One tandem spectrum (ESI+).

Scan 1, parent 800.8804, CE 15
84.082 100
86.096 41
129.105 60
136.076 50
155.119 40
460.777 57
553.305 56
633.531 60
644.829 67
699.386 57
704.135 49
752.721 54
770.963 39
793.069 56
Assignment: No confident match or formula. The spectrum may be mixed. RT 419 s.

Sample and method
Acquired on: Waters SYNAPT G2-S
